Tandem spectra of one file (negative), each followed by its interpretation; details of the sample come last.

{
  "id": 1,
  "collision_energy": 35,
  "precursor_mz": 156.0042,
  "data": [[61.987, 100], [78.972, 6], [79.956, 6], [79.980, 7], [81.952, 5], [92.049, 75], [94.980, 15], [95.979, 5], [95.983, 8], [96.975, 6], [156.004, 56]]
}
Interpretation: Composition C3H7O5S-; not identified further. The selected precursor is its M+1 isotope peak. The spectrum may be mixed. Observed at 602 s.

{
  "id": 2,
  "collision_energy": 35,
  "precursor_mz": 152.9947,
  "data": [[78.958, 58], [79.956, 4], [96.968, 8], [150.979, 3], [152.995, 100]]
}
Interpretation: Likely inorganic or metal-containing ion. Confidence 0.80. Observed at 611 s.

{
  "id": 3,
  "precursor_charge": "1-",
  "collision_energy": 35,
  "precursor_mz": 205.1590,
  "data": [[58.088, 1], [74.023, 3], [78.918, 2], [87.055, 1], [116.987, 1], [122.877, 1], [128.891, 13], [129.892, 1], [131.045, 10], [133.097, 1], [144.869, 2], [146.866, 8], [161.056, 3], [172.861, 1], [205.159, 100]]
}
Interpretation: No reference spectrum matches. No confident formula. Observed at 608 s.

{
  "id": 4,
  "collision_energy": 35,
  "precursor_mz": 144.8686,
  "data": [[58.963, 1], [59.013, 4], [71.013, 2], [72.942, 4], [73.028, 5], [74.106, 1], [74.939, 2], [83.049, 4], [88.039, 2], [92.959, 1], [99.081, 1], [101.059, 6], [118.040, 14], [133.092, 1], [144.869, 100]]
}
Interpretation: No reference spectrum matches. No confident formula. Observed at 609 s.

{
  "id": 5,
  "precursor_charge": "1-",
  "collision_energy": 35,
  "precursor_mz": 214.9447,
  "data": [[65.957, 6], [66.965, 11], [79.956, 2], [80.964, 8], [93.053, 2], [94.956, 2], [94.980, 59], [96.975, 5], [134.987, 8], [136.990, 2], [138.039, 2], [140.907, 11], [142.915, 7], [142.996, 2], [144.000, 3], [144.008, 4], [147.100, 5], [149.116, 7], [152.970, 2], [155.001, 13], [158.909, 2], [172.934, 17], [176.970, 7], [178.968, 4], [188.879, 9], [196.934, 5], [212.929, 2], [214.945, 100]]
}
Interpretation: Likely inorganic or metal-containing ion. Confidence 0.80. The spectrum may be mixed. Observed at 603 s.

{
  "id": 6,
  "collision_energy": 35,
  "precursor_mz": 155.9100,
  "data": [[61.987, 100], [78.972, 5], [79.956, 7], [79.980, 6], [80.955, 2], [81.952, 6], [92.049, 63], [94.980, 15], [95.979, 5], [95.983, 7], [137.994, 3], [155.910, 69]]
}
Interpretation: Likely inorganic or metal-containing ion. Confidence 0.80. The spectrum may be mixed. Observed at 612 s.

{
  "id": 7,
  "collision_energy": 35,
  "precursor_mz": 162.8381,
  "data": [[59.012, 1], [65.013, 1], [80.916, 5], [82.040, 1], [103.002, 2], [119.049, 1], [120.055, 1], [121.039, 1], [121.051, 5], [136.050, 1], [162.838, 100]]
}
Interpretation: Possibly a dimer of the ion at 80.916. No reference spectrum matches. No confident formula. Observed at 604 s.

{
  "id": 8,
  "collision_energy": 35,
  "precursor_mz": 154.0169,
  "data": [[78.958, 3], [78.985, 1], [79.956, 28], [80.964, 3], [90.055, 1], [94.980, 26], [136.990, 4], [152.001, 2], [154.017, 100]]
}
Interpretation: Likely inorganic or metal-containing ion. Confidence 0.80. Observed at 603 s.

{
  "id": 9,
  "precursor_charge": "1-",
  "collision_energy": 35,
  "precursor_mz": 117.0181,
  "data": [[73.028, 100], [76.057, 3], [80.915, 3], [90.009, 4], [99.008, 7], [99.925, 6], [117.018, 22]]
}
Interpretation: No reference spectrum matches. No confident formula. Neutral losses: CO2 to 73.028. Low-mass fragments fit 99.008 C4H3O3-, 73.028 C3H5O2-. Observed at 615 s.

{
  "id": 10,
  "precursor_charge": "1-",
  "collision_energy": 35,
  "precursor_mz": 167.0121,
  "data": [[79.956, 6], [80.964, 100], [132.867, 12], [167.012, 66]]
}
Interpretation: Likely inorganic or metal-containing ion. Confidence 0.80. Observed at 610 s.

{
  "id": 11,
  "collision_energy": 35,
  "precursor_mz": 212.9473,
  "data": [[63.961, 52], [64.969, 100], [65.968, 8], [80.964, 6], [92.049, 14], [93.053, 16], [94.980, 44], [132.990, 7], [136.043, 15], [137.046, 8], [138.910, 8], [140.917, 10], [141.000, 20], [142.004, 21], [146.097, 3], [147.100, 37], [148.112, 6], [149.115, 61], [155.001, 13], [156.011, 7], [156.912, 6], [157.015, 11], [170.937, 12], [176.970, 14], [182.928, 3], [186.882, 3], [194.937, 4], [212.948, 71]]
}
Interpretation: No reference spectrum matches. No confident formula. The spectrum may be mixed. Observed at 609 s.

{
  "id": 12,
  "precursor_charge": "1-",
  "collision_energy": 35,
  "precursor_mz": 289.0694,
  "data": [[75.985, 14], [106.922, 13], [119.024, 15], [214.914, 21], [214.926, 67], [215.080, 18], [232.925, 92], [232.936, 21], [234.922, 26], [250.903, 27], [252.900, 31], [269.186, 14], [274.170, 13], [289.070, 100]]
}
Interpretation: Likely inorganic or metal-containing ion. This scan alone may not settle the call. Confidence 0.78. Observed at 616 s.

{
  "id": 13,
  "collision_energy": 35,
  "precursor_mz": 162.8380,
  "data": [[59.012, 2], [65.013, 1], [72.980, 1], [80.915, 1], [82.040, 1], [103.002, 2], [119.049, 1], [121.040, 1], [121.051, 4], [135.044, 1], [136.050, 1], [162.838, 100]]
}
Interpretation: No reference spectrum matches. No confident formula. Observed at 617 s.

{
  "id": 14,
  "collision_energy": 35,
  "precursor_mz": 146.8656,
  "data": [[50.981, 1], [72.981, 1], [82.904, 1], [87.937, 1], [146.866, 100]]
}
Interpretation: Likely inorganic or metal-containing ion. Confidence 0.65. Observed at 606 s.

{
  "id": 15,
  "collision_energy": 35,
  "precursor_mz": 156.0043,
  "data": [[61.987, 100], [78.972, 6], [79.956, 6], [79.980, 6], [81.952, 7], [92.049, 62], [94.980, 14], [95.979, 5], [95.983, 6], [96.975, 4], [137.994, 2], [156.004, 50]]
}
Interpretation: Composition C3H7O5S-; not identified further. The selected precursor is its M+1 isotope peak. The spectrum may be mixed. Observed at 615 s.

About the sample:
Acquired on: Q Exactive
Material: marine particulate matter on filter
Treatment: 13C7,15N-labelled homarine
Setting: Puget Sound seawater, 8 m depth, summer
Method: HILIC negative mode DDA
Dose: 90 nM
Latitude and longitude as deposited: 48.15 N, 123.01 W
Time: 96 hours
Title: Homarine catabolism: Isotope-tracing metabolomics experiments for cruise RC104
